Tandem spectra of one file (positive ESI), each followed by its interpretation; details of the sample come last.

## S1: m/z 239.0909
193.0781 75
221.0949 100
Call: Tentative composition C12H15O5+. This scan alone may not settle the call. Much of the strong signal is not assigned to this ion. RT = 10.3 min

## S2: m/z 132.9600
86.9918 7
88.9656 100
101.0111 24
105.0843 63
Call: Reads as inorganic or metal-containing ion. This scan alone may not settle the call. RT = 10.3 min

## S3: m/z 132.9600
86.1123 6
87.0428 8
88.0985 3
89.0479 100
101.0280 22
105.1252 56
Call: Reads as inorganic or metal-containing ion. This scan alone may not settle the call. RT = 10.3 min

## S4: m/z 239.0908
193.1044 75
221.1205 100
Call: Tentative composition C12H15O5+. This scan alone may not settle the call. Much of the strong signal is not assigned to this ion. RT = 10.3 min

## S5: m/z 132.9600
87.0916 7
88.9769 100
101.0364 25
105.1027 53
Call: Reads as inorganic or metal-containing ion. This scan alone may not settle the call. RT = 10.3 min

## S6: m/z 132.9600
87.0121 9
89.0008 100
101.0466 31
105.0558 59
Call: Reads as inorganic or metal-containing ion. This scan alone may not settle the call. RT = 10.3 min

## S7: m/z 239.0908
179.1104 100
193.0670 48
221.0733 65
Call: The ion is C12H15O5+. This scan alone may not settle the call. Much of the strong signal is not assigned to this ion. RT = 10.3 min

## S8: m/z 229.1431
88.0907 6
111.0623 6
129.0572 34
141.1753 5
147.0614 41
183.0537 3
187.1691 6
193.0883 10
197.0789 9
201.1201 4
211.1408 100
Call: Tentative composition C12H21O4+. This scan alone may not settle the call. Much of the strong signal is not assigned to this ion. RT = 10.3 min

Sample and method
Organism or sample type: Homo sapiens
Mass spectrometer: LTQ Orbitrap Velos (Thermo Scientific)
Material: maternal plasma
Project: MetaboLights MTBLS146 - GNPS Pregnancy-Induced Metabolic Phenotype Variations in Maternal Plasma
